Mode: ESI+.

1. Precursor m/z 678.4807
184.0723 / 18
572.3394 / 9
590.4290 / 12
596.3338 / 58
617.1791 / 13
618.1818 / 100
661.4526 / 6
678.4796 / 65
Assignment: Best ion formula, uncertain: C35H68NO11+. Some main peaks are unassigned, so the spectrum may be mixed. Elutes at 1.3 min.

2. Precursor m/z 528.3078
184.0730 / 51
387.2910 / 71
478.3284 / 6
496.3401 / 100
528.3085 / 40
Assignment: The ion is C27H47NO7P+. Class: Glycerophospholipids. Elutes at 1.4 min.
Assigned peaks: m/z 528.3085 C27H47NO7P+ (precursor); m/z 387.2910 C25H39O3+; m/z 184.0730 C5H15NO4P+

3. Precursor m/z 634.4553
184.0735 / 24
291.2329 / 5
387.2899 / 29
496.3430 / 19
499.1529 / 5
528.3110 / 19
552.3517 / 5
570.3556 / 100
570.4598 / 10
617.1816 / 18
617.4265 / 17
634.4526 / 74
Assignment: Best ion formula, uncertain: C33H64NO10+. A better scan would help confirm this. Some main peaks are unassigned, so the spectrum may be mixed. Elutes at 1.5 min.

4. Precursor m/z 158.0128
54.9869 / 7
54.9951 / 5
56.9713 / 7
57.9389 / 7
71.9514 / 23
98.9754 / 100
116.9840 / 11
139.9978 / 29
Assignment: Likely inorganic or metal-containing ion. Elutes at 1.5 min.

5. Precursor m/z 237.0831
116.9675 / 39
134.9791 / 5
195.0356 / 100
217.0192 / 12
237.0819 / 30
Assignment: Likely calcium adduct ion: CaC8H21O3S+. Elutes at 1.5 min.

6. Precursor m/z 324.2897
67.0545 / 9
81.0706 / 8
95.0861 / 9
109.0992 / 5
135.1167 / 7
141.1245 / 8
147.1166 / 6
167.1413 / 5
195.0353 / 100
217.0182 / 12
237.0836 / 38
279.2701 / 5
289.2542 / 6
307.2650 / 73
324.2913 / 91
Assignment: Best ion formula, uncertain: C20H38NO2+. Elutes at 1.5 min.

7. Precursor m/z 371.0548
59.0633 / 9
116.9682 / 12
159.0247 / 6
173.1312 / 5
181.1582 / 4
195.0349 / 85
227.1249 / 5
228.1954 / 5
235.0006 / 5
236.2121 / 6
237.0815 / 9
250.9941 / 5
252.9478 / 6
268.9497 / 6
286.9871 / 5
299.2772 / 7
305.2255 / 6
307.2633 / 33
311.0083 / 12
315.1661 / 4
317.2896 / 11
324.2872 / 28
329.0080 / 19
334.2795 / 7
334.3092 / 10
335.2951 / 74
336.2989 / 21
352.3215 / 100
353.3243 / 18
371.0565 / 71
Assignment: Likely metal adduct ion. A better scan would help confirm this. Elutes at 1.5 min.

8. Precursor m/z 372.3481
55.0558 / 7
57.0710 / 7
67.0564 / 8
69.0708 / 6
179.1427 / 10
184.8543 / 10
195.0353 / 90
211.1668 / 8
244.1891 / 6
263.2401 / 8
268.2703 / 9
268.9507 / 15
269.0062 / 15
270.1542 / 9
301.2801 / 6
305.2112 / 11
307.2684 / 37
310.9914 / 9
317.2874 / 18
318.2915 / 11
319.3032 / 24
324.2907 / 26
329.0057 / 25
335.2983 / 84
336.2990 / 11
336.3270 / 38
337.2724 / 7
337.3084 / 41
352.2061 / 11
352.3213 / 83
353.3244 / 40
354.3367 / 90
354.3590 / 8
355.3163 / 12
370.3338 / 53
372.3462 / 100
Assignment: The ion is C22H46NO3+. Elutes at 1.5 min.

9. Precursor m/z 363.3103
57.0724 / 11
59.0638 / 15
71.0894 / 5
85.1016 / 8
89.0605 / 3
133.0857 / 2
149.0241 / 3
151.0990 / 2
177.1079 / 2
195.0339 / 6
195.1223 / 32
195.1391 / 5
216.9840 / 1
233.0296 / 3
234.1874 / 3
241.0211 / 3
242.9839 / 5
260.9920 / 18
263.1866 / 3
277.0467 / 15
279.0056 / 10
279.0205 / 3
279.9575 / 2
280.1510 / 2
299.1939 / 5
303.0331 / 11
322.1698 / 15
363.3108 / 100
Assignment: Tentatively 3,6,9,12-Tetraoxatetracosan-1-ol, CCCCCCCCCCCCOCCOCCOCCOCCO or a related isomer (C20H42O5, [M+H]+). Elutes at 1.5 min.

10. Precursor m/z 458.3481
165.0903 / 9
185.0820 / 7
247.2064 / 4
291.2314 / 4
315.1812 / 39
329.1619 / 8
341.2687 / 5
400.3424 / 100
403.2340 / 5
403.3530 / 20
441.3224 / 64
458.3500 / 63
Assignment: The ion is C25H48NO6+. A better scan would help confirm this. Elutes at 1.5 min.
Assigned peaks: m/z 458.3500 C25H48NO6+ (precursor); m/z 441.3224 C25H45O6+; m/z 400.3424 C23H46NO4+; m/z 341.2687 C20H37O4+; m/z 315.1812 C16H27O6+; m/z 247.2064 C17H27O+; m/z 185.0820 C9H13O4+; m/z 165.0903 C10H13O2+

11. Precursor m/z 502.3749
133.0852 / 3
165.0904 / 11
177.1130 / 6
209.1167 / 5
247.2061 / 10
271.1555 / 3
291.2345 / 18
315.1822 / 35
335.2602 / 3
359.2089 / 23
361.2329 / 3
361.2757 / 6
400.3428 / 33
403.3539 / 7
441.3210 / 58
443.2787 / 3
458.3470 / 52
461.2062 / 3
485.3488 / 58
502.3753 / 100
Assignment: Best ion formula, uncertain: C27H52NO7+. A better scan would help confirm this. Elutes at 1.5 min.
Assigned peaks: m/z 502.3753 C27H52NO7+ (precursor); m/z 485.3488 C27H49O7+; m/z 458.3470 C25H48NO6+; m/z 441.3210 C25H45O6+; m/z 400.3428 C23H46NO4+; m/z 315.1822 C16H27O6+; m/z 271.1555 C14H23O5+; m/z 247.2061 C17H27O+; m/z 209.1167 C12H17O3+; m/z 165.0904 C10H13O2+

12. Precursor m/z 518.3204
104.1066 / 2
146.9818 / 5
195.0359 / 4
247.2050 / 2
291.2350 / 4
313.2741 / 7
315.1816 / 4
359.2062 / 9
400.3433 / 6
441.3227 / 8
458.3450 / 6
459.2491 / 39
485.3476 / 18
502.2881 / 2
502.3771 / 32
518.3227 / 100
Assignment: A weak lead: LPC 16:0, C24H50NO7P, [M+Na]+. Elutes at 1.5 min.

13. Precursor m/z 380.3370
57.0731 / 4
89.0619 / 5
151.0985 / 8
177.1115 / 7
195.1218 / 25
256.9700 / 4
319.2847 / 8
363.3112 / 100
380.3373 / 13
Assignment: [M+NH4]+ of C20H42O5; probably 3,6,9,12-Tetraoxatetracosan-1-ol, CCCCCCCCCCCCOCCOCCOCCOCCO or a near isomer. Elutes at 1.6 min.
Assigned peaks: m/z 380.3373 C20H46NO5+ (precursor); m/z 363.3112 C20H43O5+; m/z 319.2847 C18H39O4+; m/z 195.1218 C8H19O5+
Candidates for C20H42O5 [M+NH4]+, with the chance of each: 3,6,9,12-Tetraoxatetracosan-1-ol, CCCCCCCCCCCCOCCOCCOCCOCCO (0.81); not listed (0.19)

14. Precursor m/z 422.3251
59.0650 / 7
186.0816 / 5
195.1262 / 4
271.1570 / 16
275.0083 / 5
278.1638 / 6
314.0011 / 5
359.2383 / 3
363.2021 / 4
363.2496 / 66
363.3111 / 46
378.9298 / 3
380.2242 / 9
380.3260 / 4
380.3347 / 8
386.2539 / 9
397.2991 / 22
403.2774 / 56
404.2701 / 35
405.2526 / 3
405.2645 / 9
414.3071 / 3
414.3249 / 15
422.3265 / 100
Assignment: Best ion formula, uncertain: C23H45NNaO4+. A better scan would help confirm this. Elutes at 1.6 min.

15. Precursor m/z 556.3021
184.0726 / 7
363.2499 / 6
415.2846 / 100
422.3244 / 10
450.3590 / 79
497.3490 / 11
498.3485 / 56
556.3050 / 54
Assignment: The ion is C28H47NO8P+. Elutes at 1.6 min.

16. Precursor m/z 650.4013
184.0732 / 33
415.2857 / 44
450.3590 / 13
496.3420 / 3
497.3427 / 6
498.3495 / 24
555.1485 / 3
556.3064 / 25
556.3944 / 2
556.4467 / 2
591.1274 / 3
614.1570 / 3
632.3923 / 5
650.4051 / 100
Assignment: Best ion formula, uncertain: C32H61NO10P+. Elutes at 1.6 min.
Assigned peaks: m/z 650.4051 C32H61NO10P+ (precursor); m/z 632.3923 C32H59NO9P+; m/z 450.3590 C27H48NO4+; m/z 184.0732 C5H15NO4P+

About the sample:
Sample origin: Rattus norvegicus
Preparation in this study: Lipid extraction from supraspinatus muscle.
Material: supraspinatus muscle
Setting: left shoulder
Time: 30 days after surgery
Health: rotator cuff tear
Dataset: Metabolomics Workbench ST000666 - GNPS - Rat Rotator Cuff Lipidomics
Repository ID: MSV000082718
